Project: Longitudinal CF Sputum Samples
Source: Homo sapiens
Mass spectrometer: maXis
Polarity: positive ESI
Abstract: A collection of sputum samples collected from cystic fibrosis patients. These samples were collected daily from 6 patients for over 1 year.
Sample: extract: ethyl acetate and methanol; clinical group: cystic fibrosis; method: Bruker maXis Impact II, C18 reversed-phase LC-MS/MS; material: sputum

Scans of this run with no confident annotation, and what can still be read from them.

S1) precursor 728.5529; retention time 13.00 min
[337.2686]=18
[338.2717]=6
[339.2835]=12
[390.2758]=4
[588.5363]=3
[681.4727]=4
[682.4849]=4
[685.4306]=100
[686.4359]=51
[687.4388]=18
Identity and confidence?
Best ion formula, uncertain: C41H79NO7P+. Some main peaks are unassigned, so the spectrum may be mixed.

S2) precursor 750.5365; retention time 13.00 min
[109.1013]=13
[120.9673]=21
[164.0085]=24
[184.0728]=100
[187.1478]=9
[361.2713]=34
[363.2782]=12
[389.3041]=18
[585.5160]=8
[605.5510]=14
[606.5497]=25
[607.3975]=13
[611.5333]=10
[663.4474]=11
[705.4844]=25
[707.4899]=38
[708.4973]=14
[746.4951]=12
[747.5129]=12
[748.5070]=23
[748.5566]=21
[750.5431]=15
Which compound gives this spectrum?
Best ion formula, uncertain: C43H77NO7P+. A better scan would help confirm this. (p = 0.81).
Peak assignments: m/z 109.1013 C8H13+; m/z 120.9673 C2H2O4P+; m/z 187.1478 C14H19+; m/z 361.2713 C23H37O3+; m/z 389.3041 C25H41O3+; m/z 605.5510 C39H73O4+; m/z 705.4844 C41H70O7P+; m/z 708.4973 C40H71NO7P+; m/z 750.5431 precursor

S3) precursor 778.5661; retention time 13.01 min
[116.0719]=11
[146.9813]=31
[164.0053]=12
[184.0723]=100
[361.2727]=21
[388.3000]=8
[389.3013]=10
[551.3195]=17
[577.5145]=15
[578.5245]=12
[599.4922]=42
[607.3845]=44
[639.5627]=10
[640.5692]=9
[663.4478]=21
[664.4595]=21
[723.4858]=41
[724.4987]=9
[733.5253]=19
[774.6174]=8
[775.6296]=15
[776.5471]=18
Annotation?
Best ion formula, uncertain: C45H81NO7P+. Class: Glycerophospholipids. A better scan would help confirm this. (p = 0.79).
Peak assignments: m/z 361.2727 C23H37O3+; m/z 389.3013 C25H41O3+

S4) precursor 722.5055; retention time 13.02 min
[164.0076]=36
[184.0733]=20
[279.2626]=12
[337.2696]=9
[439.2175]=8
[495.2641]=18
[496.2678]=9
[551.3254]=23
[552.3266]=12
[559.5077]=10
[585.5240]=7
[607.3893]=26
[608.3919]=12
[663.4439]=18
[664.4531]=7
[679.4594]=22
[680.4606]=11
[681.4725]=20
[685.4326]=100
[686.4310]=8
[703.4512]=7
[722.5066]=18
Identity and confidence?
Best ion formula, uncertain: C41H73NO7P+. A better scan would help confirm this. Some main peaks are unassigned, so the spectrum may be mixed.

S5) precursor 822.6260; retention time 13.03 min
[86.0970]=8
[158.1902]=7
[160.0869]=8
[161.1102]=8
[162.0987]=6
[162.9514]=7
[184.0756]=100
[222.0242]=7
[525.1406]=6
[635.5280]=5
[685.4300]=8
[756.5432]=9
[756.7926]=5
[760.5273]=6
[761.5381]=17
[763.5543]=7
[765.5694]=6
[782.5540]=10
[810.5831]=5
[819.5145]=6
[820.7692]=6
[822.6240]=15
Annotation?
Best ion formula, uncertain: C48H87NO7P+. The selected precursor is its M+2 isotope peak. (p = 0.67)

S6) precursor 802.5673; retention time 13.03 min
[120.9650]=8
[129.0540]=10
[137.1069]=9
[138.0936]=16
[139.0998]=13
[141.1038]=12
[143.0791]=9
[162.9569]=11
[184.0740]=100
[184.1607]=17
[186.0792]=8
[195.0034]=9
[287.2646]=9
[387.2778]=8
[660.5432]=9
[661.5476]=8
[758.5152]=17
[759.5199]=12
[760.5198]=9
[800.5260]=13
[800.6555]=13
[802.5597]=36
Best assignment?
Best ion formula, uncertain: C47H81NO7P+. A better scan would help confirm this. (p = 0.70).
Peak assignments: m/z 129.0540 C6H9O3+; m/z 195.0034 C5H8O6P+; m/z 660.5432 C41H75NO3P+; m/z 758.5152 C44H73NO7P+; m/z 760.5198 C44H75NO7P+

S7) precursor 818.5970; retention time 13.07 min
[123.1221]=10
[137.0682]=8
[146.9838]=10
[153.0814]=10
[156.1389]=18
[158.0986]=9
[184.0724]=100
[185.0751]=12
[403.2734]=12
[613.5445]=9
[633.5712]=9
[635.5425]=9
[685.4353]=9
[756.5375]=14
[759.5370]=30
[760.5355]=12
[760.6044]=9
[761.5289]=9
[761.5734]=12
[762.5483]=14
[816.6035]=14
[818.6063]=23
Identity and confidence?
Tentatively the lipid PC O-40:7 (C48H84NO7P, [M+H]+). A better scan would help confirm this. (p = 0.68).
Peak assignments: m/z 146.9838 C4H4O4P+; m/z 156.1389 C9H18NO+; m/z 635.5425 C43H71O3+; m/z 756.5375 C45H75NO6P+; m/z 759.5370 C45H76O7P+; m/z 762.5483 C44H77NO7P+

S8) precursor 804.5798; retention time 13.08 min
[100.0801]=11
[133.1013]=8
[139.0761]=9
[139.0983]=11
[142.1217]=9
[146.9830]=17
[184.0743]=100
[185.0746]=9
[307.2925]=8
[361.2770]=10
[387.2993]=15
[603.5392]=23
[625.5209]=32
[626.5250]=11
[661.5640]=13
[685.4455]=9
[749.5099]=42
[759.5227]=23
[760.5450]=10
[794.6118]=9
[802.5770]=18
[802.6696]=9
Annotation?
Neutral losses: C2H7N to 759.5227. Small ions: 133.1013 C10H13+.

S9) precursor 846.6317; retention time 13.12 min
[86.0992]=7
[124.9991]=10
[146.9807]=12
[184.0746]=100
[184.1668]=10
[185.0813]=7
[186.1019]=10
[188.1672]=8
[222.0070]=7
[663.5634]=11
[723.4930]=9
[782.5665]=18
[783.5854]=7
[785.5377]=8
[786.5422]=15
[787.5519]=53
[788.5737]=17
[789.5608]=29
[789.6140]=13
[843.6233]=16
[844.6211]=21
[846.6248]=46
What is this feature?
Tentatively the lipid PC O-42:7 (C50H88NO7P, [M+H]+). A better scan would help confirm this. (p = 0.69).
Peak assignments: m/z 124.9991 C2H6O4P+; m/z 185.0813 C9H13O4+; m/z 789.6140 C48H86O6P+

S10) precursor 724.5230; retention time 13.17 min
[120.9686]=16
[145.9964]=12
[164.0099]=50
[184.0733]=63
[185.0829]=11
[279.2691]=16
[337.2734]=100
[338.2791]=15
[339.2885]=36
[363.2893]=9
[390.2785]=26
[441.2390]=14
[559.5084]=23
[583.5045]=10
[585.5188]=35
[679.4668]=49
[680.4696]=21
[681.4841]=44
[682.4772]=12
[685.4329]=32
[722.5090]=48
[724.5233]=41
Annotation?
Ion formula C41H75NO7P+; adduct and structure open. Class: Glycerophospholipids. A better scan would help confirm this. (p = 0.91).
Peak assignments: m/z 120.9686 C2H2O4P+; m/z 164.0099 C4H7NO4P+; m/z 279.2691 C19H35O+; m/z 337.2734 C21H37O3+; m/z 339.2885 C21H39O3+; m/z 363.2893 C23H39O3+; m/z 441.2390 C23H38O6P+; m/z 559.5084 C37H67O3+; m/z 583.5045 C39H67O3+; m/z 679.4668 C39H68O7P+; m/z 681.4841 C39H70O7P+; m/z 682.4772 C38H69NO7P+; m/z 724.5233 precursor

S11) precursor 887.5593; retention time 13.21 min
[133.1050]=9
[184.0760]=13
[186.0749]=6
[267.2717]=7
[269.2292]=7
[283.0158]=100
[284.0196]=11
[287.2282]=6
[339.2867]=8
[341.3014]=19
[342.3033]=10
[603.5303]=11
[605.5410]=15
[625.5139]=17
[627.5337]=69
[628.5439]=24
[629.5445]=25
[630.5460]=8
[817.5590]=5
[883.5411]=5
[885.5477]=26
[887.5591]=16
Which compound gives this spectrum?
Tentatively the lipid PI 36:1 (C45H85O13P, [M+Na]+). A better scan would help confirm this. (p = 0.69).
Peak assignments: m/z 341.3014 C21H41O3+; m/z 887.5591 precursor

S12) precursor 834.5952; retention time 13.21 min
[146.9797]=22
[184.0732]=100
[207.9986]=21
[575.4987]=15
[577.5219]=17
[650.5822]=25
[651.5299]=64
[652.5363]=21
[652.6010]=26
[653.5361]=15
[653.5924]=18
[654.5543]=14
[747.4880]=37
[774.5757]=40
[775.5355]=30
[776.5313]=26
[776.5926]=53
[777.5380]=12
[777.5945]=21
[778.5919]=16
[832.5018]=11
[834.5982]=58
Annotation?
Best ion formula, uncertain: C48H85NO8P+. (p = 0.75).
Peak assignments: m/z 207.9986 C5H7NO6P+; m/z 577.5219 C37H69O4+; m/z 652.6010 C44H78NO2+; m/z 747.4880 C43H72O8P+; m/z 774.5757 C46H81NO6P+; m/z 776.5926 C46H83NO6P+; m/z 777.5380 C45H78O8P+; m/z 834.5982 precursor

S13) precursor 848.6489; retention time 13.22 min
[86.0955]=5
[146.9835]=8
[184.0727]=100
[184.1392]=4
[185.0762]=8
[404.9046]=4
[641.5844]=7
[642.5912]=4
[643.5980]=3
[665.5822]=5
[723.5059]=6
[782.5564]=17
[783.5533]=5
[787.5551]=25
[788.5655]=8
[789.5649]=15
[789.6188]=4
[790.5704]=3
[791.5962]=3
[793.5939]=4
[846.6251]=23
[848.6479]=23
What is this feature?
Tentatively the lipid PC O-42:6 (C50H90NO7P, [M+H]+). A better scan would help confirm this. (p = 0.69).
Peak assignments: m/z 86.0955 C5H12N+; m/z 146.9835 C4H4O4P+; m/z 641.5844 C43H77O3+; m/z 789.6188 C48H86O6P+; m/z 848.6479 precursor

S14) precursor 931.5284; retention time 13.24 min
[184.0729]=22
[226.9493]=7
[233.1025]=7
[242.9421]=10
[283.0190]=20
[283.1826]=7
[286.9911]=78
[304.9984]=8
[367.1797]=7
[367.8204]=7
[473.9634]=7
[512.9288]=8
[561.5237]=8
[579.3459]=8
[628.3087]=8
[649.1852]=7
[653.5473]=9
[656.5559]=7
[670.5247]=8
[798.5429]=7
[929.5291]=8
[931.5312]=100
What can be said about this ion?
Probably PI 40:7, C49H81O13P, as [M+Na]+. (p = 0.75).
Peak assignments: m/z 233.1025 C10H17O6+

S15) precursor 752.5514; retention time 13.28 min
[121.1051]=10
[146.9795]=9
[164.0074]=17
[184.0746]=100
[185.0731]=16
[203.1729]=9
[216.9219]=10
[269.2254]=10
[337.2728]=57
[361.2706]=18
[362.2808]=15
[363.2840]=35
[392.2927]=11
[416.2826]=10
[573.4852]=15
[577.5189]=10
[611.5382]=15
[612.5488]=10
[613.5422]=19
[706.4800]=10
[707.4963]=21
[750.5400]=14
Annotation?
Best ion formula, uncertain: C43H79NO7P+. A better scan would help confirm this. (p = 0.81).
Peak assignments: m/z 269.2254 C20H29+; m/z 337.2728 C21H37O3+; m/z 361.2706 C23H37O3+; m/z 573.4852 C37H65O4+; m/z 577.5189 C37H69O4+; m/z 611.5382 C41H71O3+; m/z 707.4963 C41H72O7P+

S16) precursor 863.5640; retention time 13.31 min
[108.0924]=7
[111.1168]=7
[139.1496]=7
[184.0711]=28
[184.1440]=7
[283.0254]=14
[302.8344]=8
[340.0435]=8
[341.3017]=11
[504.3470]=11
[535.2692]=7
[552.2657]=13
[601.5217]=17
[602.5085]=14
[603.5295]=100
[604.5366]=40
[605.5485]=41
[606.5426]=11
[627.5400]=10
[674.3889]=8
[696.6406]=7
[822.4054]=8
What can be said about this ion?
Ion C45H84O13P+, likely [M+H]+ of C45H83O13P; structure open. (p = 0.73).
Peak assignments: m/z 111.1168 C8H15+; m/z 341.3017 C21H41O3+; m/z 601.5217 C39H69O4+; m/z 605.5485 C39H73O4+
